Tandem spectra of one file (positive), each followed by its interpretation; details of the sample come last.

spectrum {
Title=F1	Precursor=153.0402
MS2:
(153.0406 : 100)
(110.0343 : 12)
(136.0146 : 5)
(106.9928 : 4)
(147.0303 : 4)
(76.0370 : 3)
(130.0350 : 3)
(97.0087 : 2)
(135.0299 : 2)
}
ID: Tentatively Oxypurinol, O=c1nc2[nH][nH]cc-2c(=O)[nH]1 (C5H4N4O2, [M+H]+). Estimated probability 0.61. Observed at 0.6 min.
Assigned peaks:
- 153.0406 precursor
- 135.0299 C5H3N4O+ loss of H2O
- 110.0343 C4H4N3O+ loss of HNCO
Candidates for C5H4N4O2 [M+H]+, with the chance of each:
- Oxypurinol, O=c1nc2[nH][nH]cc-2c(=O)[nH]1, p=0.61
- not listed, p=0.39

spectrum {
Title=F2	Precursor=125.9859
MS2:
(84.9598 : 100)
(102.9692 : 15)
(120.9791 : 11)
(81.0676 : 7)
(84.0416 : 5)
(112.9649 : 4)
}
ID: Probably not a sample metabolite as such: calcium adduct ion, CaC3H4NO2+. Estimated probability 0.65. Observed at 0.6 min.

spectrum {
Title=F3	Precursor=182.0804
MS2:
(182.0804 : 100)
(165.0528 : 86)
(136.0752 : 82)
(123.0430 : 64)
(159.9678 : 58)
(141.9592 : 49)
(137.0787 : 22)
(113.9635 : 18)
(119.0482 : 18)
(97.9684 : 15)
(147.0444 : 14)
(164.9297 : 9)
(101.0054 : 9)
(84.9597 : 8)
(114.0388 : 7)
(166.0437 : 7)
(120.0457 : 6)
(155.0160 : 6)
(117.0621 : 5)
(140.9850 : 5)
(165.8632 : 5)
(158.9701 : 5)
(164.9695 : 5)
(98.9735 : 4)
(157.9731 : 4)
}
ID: [M+H]+ of C9H11NO3, probably Tyrosine, NC(Cc1ccc(O)cc1)C(=O)O. Class: Carboxylic acids and derivatives. Estimated probability 0.81. Observed at 0.6 min.
Assigned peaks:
- 182.0804 precursor
- 165.0528 C9H9O3+ loss of NH3
- 147.0444 C9H7O2+ loss of H2O + NH3
- 136.0752 C8H10NO+ tyrosine immonium
- 123.0430 C7H7O2+ loss of C2H5NO
- 119.0482 C8H7O+ loss of CH5NO2
Candidates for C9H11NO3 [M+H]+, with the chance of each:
- Tyrosine, NC(Cc1ccc(O)cc1)C(=O)O, p=0.81
- not listed, p=0.19

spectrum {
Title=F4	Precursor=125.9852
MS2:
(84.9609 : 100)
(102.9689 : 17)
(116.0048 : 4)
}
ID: Probably not a sample metabolite as such: calcium adduct ion, CaC3H4NO2+. Estimated probability 0.61. Observed at 0.6 min.

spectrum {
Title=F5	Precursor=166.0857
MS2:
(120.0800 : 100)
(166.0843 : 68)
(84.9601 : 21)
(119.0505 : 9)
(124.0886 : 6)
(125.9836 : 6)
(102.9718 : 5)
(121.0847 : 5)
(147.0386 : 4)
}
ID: Ion C9H12NO2+, likely [M+H]+ of C9H11NO2; structure open. This scan alone may not settle the call. Estimated probability 0.84. Observed at 0.6 min.
Assigned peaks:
- 166.0843 precursor
- 120.0800 C8H10N+ loss of CH2O2
Candidates, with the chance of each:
- Phenylalanine, NC(Cc1ccccc1)C(=O)O as [M+H]+, p=0.12
- Cinnamic acid, O=C(O)C=Cc1ccccc1 as [M+NH4]+, p=0.03
- not listed, p=0.85

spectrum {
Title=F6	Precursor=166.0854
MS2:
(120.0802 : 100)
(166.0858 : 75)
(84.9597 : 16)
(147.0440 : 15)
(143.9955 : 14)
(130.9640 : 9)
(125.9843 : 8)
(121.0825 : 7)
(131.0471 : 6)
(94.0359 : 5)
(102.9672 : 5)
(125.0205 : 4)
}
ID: Ion C9H12NO2+, likely [M+H]+ of C9H11NO2; structure open. This scan alone may not settle the call. Estimated probability 0.84. Observed at 0.6 min.
Assigned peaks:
- 166.0858 precursor
- 120.0802 C8H10N+ loss of CH2O2
Candidates, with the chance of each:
- Phenylalanine, NC(Cc1ccccc1)C(=O)O as [M+H]+, p=0.12
- Cinnamic acid, O=C(O)C=Cc1ccccc1 as [M+NH4]+, p=0.03
- not listed, p=0.85

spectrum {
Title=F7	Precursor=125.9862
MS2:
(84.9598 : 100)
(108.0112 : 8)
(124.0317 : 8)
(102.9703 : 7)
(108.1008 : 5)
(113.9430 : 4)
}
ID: Probably not a sample metabolite as such: calcium adduct ion, CaC3H4NO2+. Estimated probability 0.65. Observed at 0.6 min.

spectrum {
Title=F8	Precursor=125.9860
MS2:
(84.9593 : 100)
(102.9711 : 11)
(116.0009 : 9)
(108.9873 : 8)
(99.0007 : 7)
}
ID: Probably not a sample metabolite as such: calcium adduct ion, CaC3H4NO2+. Estimated probability 0.61. Observed at 0.6 min.

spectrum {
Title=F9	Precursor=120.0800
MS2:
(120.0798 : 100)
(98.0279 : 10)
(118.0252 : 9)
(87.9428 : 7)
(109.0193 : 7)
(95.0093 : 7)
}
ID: Ion formula probably C8H10N+. Observed at 0.6 min.

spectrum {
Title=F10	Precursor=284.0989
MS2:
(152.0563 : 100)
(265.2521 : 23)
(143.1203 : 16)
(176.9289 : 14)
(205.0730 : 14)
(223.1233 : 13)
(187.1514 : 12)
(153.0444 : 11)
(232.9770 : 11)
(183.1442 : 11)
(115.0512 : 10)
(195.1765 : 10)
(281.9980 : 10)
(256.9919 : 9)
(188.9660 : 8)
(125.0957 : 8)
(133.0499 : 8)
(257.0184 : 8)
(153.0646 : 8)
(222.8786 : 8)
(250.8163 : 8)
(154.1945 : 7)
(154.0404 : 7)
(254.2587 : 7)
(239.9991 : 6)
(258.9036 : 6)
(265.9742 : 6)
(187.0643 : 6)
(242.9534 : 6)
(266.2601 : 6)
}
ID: Ion C10H14N5O5+, likely [M+H]+ of C10H13N5O5; structure open. Observed at 0.7 min.

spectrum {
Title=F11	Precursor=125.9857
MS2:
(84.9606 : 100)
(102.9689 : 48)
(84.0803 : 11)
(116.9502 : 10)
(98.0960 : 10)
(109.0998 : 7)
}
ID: Likely inorganic or metal-containing ion. Estimated probability 0.80. Observed at 0.7 min.

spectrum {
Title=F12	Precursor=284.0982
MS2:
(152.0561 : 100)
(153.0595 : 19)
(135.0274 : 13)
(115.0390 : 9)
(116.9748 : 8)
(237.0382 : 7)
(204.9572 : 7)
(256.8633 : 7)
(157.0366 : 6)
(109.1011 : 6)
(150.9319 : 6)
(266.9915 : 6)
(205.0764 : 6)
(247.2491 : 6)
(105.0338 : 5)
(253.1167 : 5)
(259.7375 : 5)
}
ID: The ion is C10H14N5O5+. This scan alone may not settle the call. Estimated probability 0.93. Observed at 0.7 min.
Assigned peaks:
- 152.0561 C5H6N5O+ loss of C5H8O4
- 135.0274 C4H7O5+ loss of C6H7N5
- 115.0390 C5H7O3+ loss of C5H7N5O2
- 105.0338 C7H5O+ loss of C3H9N5O4

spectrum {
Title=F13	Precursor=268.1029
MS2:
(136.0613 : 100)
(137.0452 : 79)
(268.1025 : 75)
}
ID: [M+H]+ of C10H13N5O4, probably Adenosine, Nc1ncnc2c1ncn2C1OC(CO)C(O)C1O. Class: Purine nucleosides. Estimated probability 0.82. Observed at 0.9 min.
Assigned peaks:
- 268.1025 precursor
- 137.0452 C5H5N4O+ loss of C5H9NO3
- 136.0613 C5H6N5+ protonated adenine
Candidates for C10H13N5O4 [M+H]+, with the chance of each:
- Adenosine, Nc1ncnc2c1ncn2C1OC(CO)C(O)C1O, p=0.82
- not listed, p=0.18

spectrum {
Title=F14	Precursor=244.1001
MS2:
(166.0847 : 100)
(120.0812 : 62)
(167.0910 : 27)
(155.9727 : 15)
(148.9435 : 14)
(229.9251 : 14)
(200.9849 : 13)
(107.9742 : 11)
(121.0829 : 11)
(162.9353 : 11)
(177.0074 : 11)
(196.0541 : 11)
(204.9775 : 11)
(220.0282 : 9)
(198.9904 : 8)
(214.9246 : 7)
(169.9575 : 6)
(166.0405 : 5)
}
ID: Candidate ion formulas, none certain: C11H18NO3S+, score 0.09. Fragments with one fitting formula: 120.0812 C8H10N+. Observed at 0.9 min.

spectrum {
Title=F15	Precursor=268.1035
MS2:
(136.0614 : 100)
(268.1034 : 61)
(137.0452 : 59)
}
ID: [M+H]+ of C10H13N5O4, probably Adenosine, Nc1ncnc2c1ncn2C1OC(CO)C(O)C1O. Class: Purine nucleosides. Estimated probability 0.83. Observed at 0.9 min.
Assigned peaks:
- 268.1034 precursor
- 137.0452 C5H5N4O+ loss of C5H9NO3
- 136.0614 C5H6N5+ protonated adenine
Candidates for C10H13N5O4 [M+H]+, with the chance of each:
- Adenosine, Nc1ncnc2c1ncn2C1OC(CO)C(O)C1O, p=0.83
- not listed, p=0.17

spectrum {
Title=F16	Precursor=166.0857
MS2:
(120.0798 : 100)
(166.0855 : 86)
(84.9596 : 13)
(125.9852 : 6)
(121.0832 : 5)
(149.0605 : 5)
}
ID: [M+H]+ of C9H11NO2, probably Phenylalanine, NC(Cc1ccccc1)C(=O)O. This scan alone may not settle the call. Estimated probability 0.78. Observed at 0.9 min.
Assigned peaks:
- 166.0855 precursor
- 120.0798 C8H10N+ phenylalanine immonium
Candidates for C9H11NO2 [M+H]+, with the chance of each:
- Phenylalanine, NC(Cc1ccccc1)C(=O)O, p=0.78
- not listed, p=0.22

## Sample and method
Source: Mus musculus
Mass spectrometer: Bruker impact HD (Q-TOF)
Study design: Maternal and fetal metabolites of pregnant mice at embryonic day 16.5 were profiled by LC-MS.
Sample metadata: time: embryonic day 16.5
Dataset: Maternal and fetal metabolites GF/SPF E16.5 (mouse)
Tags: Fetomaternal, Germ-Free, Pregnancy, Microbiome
